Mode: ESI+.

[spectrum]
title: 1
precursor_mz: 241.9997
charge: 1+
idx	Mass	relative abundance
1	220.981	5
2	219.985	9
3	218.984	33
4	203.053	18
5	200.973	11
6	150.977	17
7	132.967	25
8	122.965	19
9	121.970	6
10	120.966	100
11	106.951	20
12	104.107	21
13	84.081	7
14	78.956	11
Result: Reads as inorganic or metal-containing ion. Elutes at 0.2 min.

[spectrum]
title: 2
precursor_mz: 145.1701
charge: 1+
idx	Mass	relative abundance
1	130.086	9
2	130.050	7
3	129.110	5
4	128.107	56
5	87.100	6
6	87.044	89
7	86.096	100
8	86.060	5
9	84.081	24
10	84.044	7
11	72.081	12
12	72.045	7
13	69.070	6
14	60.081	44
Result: [M]+ of C8H21N2; best candidate, uncertain: C[N+](C)(C)CCCCCN. Elutes at 0.2 min.

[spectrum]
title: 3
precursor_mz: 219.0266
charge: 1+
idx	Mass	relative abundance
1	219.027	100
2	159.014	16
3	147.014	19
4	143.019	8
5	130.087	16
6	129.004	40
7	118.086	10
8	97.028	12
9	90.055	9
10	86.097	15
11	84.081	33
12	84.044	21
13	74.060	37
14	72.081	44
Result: Small ions: 97.028 C5H5O2+, 90.055 C3H8NO2+, 84.044 C4H6NO+, 74.060 C3H8NO+. Formula: undetermined. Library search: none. Elutes at 0.3 min.

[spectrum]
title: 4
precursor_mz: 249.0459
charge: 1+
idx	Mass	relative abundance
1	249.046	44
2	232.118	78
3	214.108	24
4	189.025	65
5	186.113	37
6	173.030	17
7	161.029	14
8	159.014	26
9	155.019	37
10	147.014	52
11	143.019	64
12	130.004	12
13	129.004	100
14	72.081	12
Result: Losses from the precursor: C2H4O2 to 189.025. Formula: undetermined. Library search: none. Elutes at 0.3 min.

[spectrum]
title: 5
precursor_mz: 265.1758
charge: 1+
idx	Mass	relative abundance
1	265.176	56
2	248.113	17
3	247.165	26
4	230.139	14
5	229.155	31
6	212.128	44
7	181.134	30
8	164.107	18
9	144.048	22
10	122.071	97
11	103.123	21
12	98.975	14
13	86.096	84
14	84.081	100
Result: C11H25N2O5+; most likely C11H24N2O5 as [M+H]+. No structure assigned. Elutes at 0.3 min.
Assigned peaks: 84.081 C5H10N+ | 86.096 C5H12N+ | 103.123 C5H15N2+ | 164.107 C10H14NO+ | 181.134 C10H17N2O+ (loss of CH8O4) | 212.128 C11H18NO3+ (loss of 2 H2O + NH3) | 229.155 C11H21N2O3+ (loss of 2 H2O) | 230.139 C11H20NO4+ (loss of H2O + NH3) | 247.165 C11H23N2O4+ (loss of H2O) | 265.176 C11H25N2O5+ (precursor)
Structure candidates for C11H24N2O5 [M+H]+, most likely first: 0.17 NCCCCCNCC(=O)C(O)C(O)C(O)CO (in silico) | 0.83 something else

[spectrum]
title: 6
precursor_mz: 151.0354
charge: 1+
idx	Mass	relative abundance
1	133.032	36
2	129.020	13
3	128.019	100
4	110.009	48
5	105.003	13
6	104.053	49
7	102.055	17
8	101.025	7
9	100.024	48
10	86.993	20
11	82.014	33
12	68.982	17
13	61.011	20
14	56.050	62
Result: Likely magnesium adduct ion: MgC5H7N2O2+. This scan alone may not settle the call. Elutes at 0.3 min.

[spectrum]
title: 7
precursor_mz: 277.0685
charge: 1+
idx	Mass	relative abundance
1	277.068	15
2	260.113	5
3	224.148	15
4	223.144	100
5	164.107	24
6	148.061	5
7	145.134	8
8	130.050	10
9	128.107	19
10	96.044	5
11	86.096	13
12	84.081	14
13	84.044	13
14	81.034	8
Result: Small ions: 148.061 C5H10NO4+, 130.050 C5H8NO3+, 128.107 C7H14NO+, 96.044 C5H6NO+, 86.096 C5H12N+, 84.081 C5H10N+, 84.044 C4H6NO+, 81.034 C5H5O+. Formula: undetermined. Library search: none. Elutes at 0.3 min.

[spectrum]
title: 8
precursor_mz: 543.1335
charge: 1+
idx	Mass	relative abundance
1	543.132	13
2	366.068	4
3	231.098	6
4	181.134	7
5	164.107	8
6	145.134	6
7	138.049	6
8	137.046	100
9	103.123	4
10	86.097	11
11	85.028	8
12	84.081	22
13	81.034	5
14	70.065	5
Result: Small ions: 164.107 C10H14NO+, 145.134 C7H17N2O+, 137.046 C5H5N4O+, 86.097 C5H12N+, 85.028 C4H5O2+, 84.081 C5H10N+. Formula candidates: C17H28N4O14P+, score 0.43. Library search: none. Elutes at 0.3 min.

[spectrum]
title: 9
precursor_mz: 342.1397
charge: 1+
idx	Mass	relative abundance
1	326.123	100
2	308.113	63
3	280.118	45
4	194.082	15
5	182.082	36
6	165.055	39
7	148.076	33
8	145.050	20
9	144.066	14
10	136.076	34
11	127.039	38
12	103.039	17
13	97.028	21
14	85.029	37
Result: Ion formula C12H24NO10+; adduct and structure open. This scan alone may not settle the call. Elutes at 0.3 min.
Assigned peaks: 85.029 C4H5O2+ | 97.028 C5H5O2+ | 103.039 C4H7O3+ | 127.039 C6H7O3+ | 145.050 C6H9O4+ | 165.055 C9H9O3+ | 182.082 C9H12NO3+ | 194.082 C10H12NO3+

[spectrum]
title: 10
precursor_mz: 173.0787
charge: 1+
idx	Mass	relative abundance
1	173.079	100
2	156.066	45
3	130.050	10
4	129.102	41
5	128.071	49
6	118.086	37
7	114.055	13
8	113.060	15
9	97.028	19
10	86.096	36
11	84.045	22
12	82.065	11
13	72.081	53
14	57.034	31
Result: Small ions: 130.050 C5H8NO3+, 128.071 C6H10NO2+, 114.055 C5H8NO2+, 97.028 C5H5O2+, 82.065 C5H8N+. Formula: undetermined. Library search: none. Elutes at 0.4 min.

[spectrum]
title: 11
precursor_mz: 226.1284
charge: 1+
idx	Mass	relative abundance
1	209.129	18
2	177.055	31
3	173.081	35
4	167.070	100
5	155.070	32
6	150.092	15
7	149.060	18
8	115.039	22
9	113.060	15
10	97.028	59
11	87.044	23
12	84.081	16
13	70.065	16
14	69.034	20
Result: Best ion formula, uncertain: C8H20NO6+. This ion alone may not settle the call. Elutes at 0.4 min.
Assigned peaks: 69.034 C4H5O+ | 70.065 C4H8N+ | 84.081 C5H10N+ | 87.044 C4H7O2+ | 97.028 C5H5O2+ | 113.060 C6H9O2+ | 115.039 C5H7O3+ | 155.070 C8H11O3+ (loss of H9NO3) | 173.081 C8H13O4+ (loss of 2 H2O + NH3)

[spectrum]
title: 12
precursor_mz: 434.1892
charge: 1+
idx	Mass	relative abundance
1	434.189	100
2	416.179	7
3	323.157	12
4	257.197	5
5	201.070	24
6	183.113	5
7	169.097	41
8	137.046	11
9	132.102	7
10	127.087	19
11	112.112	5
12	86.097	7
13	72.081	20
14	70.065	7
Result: C17H32N5O4S2+; most likely C17H31N5O4S2 as [M+H]+. No structure assigned. Elutes at 0.4 min.
Assigned peaks: 70.065 C4H8N+ | 72.081 C4H10N+ | 86.097 C5H12N+ | 112.112 C7H14N+ | 127.087 C6H11N2O+ | 132.102 C6H14NO2+ | 169.097 C8H13N2O2+ | 183.113 C9H15N2O2+ | 257.197 C12H25N4O2+ | 323.157 C12H27N4O2S2+ | 416.179 C17H30N5O3S2+ (loss of H2O) | 434.189 C17H32N5O4S2+ (precursor)

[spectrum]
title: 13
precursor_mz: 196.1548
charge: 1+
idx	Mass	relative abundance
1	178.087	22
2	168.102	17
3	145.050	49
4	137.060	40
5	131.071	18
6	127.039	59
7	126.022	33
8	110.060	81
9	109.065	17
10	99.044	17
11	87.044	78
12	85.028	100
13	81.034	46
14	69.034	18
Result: Formula: undetermined. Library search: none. Elutes at 0.4 min.

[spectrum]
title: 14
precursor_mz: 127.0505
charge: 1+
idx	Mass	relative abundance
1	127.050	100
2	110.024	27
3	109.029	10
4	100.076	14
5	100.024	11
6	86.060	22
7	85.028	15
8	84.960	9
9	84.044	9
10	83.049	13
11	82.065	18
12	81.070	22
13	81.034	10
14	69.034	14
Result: [M+H]+ of C5H6N2O2; best candidate, uncertain: Thymine, Cc1cnc(O)nc1O. Elutes at 0.4 min.

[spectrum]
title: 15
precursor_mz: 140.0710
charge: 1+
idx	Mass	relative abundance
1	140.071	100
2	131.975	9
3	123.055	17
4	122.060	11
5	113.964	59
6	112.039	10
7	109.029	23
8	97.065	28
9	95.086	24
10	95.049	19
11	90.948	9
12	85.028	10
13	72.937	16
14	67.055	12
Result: Best ion formula, uncertain: C7H10NO2+. Possibly formed in the source. Elutes at 0.4 min.

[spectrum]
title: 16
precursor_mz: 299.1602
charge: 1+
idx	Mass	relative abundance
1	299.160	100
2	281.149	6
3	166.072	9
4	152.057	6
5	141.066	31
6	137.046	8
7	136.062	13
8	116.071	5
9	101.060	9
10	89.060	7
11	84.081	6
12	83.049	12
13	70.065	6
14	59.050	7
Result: C14H23N2O5+; most likely C14H22N2O5 as [M+H]+. No structure assigned. This scan alone may not settle the call. Elutes at 0.4 min.
Assigned peaks: 59.050 C3H7O+ | 70.065 C4H8N+ | 83.049 C5H7O+ | 84.081 C5H10N+ | 89.060 C4H9O2+ | 101.060 C5H9O2+ | 116.071 C5H10NO2+ | 141.066 C6H9N2O2+ | 281.149 C14H21N2O4+ (loss of H2O) | 299.160 C14H23N2O5+ (precursor)

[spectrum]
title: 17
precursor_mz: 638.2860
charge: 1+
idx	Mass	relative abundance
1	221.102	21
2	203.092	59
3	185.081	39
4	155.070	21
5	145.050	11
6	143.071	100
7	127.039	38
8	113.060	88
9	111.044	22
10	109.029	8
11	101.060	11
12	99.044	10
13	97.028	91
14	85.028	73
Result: C24H48NO18+; most likely C24H44O18 as [M+NH4]+. No structure assigned. Likely class: Organooxygen compounds. Elutes at 0.4 min.
Assigned peaks: 85.028 C4H5O2+ | 97.028 C5H5O2+ | 99.044 C5H7O2+ | 101.060 C5H9O2+ | 109.029 C6H5O2+ | 111.044 C6H7O2+ | 113.060 C6H9O2+ | 127.039 C6H7O3+ | 143.071 C7H11O3+ | 145.050 C6H9O4+ | 155.070 C8H11O3+ | 185.081 C9H13O4+ | 203.092 C9H15O5+ | 221.102 C9H17O6+

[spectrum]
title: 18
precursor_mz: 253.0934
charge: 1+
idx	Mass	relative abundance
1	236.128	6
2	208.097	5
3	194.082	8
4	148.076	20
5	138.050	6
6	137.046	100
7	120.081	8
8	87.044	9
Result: Tentatively Deoxyinosine, O=c1[nH]cnc2c1ncn2C1CC(O)C(CO)O1 or a related isomer (C10H12N4O4, [M+H]+). Elutes at 0.4 min.
Assigned peaks: 87.044 C4H7O2+ | 120.081 C8H10N+ | 137.046 C5H5N4O+ | 148.076 C9H10NO+
Structure candidates for C10H12N4O4 [M+H]+, most likely first: 0.35 Deoxyinosine, O=c1[nH]cnc2c1ncn2C1CC(O)C(CO)O1 | 0.65 something else

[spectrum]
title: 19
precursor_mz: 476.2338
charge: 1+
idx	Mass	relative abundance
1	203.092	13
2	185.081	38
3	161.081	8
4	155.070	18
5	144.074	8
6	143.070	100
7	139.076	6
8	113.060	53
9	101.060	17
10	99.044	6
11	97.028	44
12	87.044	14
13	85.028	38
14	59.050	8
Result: C18H38NO13+; most likely C18H34O13 as [M+NH4]+. No structure assigned. Elutes at 0.4 min.
Assigned peaks: 59.050 C3H7O+ | 85.028 C4H5O2+ | 87.044 C4H7O2+ | 97.028 C5H5O2+ | 99.044 C5H7O2+ | 101.060 C5H9O2+ | 113.060 C6H9O2+ | 139.076 C8H11O2+ | 143.070 C7H11O3+ | 155.070 C8H11O3+ | 161.081 C7H13O4+ | 185.081 C9H13O4+ | 203.092 C9H15O5+

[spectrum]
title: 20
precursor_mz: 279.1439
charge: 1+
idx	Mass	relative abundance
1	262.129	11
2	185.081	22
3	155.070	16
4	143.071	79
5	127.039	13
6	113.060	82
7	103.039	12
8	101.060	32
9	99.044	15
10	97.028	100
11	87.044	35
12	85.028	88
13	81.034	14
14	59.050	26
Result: Formula candidates: C12H23O7+, score 0.89. Top candidate: [M+H]+ of C12H22O7. If C12H23O7+: peaks explained: 185.081 C9H13O4+, 143.071 C7H11O3+, 127.039 C6H7O3+, 113.060 C6H9O2+, 103.039 C4H7O3+, 101.060 C5H9O2+, 99.044 C5H7O2+, 97.028 C5H5O2+, 87.044 C4H7O2+, 85.028 C4H5O2+, 81.034 C5H5O+, 59.050 C3H7O+. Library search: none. Elutes at 0.4 min.

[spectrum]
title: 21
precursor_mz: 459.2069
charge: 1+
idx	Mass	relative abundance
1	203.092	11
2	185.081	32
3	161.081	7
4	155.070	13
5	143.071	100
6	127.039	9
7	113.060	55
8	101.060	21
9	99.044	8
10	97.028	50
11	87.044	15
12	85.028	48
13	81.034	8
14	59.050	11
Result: Best ion formula, uncertain: C18H35O13+. Elutes at 0.5 min.
Assigned peaks: 59.050 C3H7O+ | 81.034 C5H5O+ | 85.028 C4H5O2+ | 87.044 C4H7O2+ | 97.028 C5H5O2+ | 99.044 C5H7O2+ | 101.060 C5H9O2+ | 113.060 C6H9O2+ | 127.039 C6H7O3+ | 143.071 C7H11O3+ | 155.070 C8H11O3+ | 161.081 C7H13O4+ | 185.081 C9H13O4+ | 203.092 C9H15O5+

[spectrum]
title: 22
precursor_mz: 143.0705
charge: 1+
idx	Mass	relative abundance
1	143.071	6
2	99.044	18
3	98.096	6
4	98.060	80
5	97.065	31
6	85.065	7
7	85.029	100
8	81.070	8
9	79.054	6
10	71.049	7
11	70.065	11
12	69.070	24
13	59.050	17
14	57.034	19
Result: Losses from the precursor: CH2O2 to 97.065, C2H2O3 to 69.070. Small ions: 99.044 C5H7O2+, 98.060 C5H8NO+, 97.065 C6H9O+, 85.065 C5H9O+, 85.029 C4H5O2+, 81.070 C6H9+, 79.054 C6H7+, 71.049 C4H7O+, 70.065 C4H8N+, 69.070 C5H9+, 59.050 C3H7O+, 57.034 C3H5O+. Formula: undetermined. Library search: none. Elutes at 0.5 min.

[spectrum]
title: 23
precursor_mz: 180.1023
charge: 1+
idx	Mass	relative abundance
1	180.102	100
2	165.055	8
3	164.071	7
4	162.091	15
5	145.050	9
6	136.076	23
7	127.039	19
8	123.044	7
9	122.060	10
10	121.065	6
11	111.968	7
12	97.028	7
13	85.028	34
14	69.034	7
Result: Losses from the precursor: H2O to 162.091. Small ions: 136.076 C8H10NO+, 123.044 C7H7O2+, 122.060 C7H8NO+, 121.065 C8H9O+, 97.028 C5H5O2+, 85.028 C4H5O2+, 69.034 C4H5O+. Formula: undetermined. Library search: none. Elutes at 0.5 min.

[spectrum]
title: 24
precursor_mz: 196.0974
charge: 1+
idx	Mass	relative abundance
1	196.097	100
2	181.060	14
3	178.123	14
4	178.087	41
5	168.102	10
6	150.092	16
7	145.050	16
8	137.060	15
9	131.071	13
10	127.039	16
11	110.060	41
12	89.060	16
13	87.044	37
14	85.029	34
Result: Losses from the precursor: H2O to 178.087, CO to 168.102, CH2O2 to 150.092. Formula candidates: C10H14NO3+, score 0.82. Top candidate: [M+H]+ of C10H13NO3. If C10H14NO3+: assigned ions: 178.087 C10H12NO2+, 168.102 C9H14NO2+, 150.092 C9H12NO+, 137.060 C8H9O2+, 131.071 C6H11O3+, 127.039 C6H7O3+, 110.060 C6H8NO+, 89.060 C4H9O2+, 87.044 C4H7O2+, 85.029 C4H5O2+. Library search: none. Elutes at 0.5 min.

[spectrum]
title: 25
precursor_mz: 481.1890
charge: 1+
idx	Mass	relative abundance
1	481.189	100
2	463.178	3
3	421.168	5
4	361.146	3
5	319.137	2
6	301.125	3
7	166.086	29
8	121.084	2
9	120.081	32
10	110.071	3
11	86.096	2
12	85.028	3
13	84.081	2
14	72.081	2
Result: Losses from the precursor: H2O to 463.178, C2H4O2 to 421.168. Small ions: 120.081 C8H10N+, 110.071 C5H8N3+, 86.096 C5H12N+, 85.028 C4H5O2+, 84.081 C5H10N+, 72.081 C4H10N+. Formula candidates: C16H29N6O11+, score 0.16. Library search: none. Elutes at 0.5 min.

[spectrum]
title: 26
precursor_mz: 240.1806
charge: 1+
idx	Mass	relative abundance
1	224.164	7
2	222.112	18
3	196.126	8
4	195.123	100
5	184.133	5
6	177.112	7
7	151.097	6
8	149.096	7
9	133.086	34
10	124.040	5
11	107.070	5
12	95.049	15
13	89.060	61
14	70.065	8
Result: [M+NH4]+ of C10H22O5; best candidate, uncertain: 3,6,9,12-Tetraoxatetradecan-1-ol, CCOCCOCCOCCOCCO. Elutes at 0.5 min.
Assigned peaks: 89.060 C4H9O2+ | 95.049 C6H7O+ | 107.070 C4H11O3+ | 151.097 C6H15O4+ (loss of C4H11NO) | 177.112 C8H17O4+ (loss of C2H9NO) | 195.123 C8H19O5+ (loss of C2H7N)
Structure candidates for C10H22O5 [M+NH4]+, most likely first: 0.70 3,6,9,12-Tetraoxatetradecan-1-ol, CCOCCOCCOCCOCCO | 0.30 something else

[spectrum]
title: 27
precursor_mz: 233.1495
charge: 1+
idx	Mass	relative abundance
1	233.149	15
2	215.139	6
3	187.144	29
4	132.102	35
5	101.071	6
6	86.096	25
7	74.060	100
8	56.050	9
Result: C10H21N2O4+; most likely C10H20N2O4 as [M+H]+. No structure assigned. Likely class: Carboxylic acids and derivatives. Elutes at 0.6 min.
Assigned peaks: 56.050 C3H6N+ | 74.060 C3H8NO+ | 86.096 C5H12N+ | 101.071 C4H9N2O+ | 132.102 C6H14NO2+ | 187.144 C9H19N2O2+ (loss of CH2O2) | 215.139 C10H19N2O3+ (loss of H2O) | 233.149 C10H21N2O4+ (precursor)
Structure candidates for C10H20N2O4 [M+H]+, most likely first: 0.30 Threonylleucine, CC(C)CC(NC(=O)C(N)C(C)O)C(=O)O | 0.10 Thr-Ile, CCC(C)C(NC(=O)C(N)C(C)O)C(=O)O | 0.60 something else

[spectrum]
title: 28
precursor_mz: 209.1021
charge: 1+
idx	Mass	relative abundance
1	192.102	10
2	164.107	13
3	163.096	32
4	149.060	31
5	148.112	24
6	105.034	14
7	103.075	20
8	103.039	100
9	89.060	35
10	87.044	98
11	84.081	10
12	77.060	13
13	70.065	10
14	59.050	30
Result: Losses from the precursor: CH2O2 to 163.096, C5H8O4 to 77.060. Small ions: 163.096 C7H15O4+, 103.075 C5H11O2+, 103.039 C4H7O3+, 89.060 C4H9O2+, 87.044 C4H7O2+, 84.081 C5H10N+, 77.060 C3H9O2+, 70.065 C4H8N+, 59.050 C3H7O+. Formula: undetermined. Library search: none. Elutes at 0.6 min.

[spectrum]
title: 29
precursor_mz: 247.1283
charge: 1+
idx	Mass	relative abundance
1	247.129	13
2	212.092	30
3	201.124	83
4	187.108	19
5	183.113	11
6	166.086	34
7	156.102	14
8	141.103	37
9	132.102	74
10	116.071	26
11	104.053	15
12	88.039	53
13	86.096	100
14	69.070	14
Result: C10H19N2O5+; most likely C10H18N2O5 as [M+H]+. No structure assigned. Elutes at 0.6 min.
Assigned peaks: 69.070 C5H9+ | 86.096 C5H12N+ | 88.039 C3H6NO2+ | 116.071 C5H10NO2+ | 132.102 C6H14NO2+ | 141.103 C7H13N2O+ | 156.102 C8H14NO2+ (loss of C2H5NO3) | 166.086 C9H12NO2+ (loss of CH7NO3) | 183.113 C9H15N2O2+ (loss of CH2O2 + H2O) | 187.108 C8H15N2O3+ (loss of C2H4O2) | 201.124 C9H17N2O3+ (loss of CH2O2) | 212.092 C10H14NO4+ (loss of H2O + NH3) | 247.129 C10H19N2O5+ (precursor)
Structure candidates for C10H18N2O5 [M+H]+, most likely first: 0.23 Asp-Ile, CCC(C)C(NC(=O)C(N)CC(=O)O)C(=O)O | 0.15 aspartylleucine, CC(C)CC(NC(=O)C(N)CC(=O)O)C(=O)O | 0.62 something else

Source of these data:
Organism: Homo sapiens
Acquired on: Q Exactive
Study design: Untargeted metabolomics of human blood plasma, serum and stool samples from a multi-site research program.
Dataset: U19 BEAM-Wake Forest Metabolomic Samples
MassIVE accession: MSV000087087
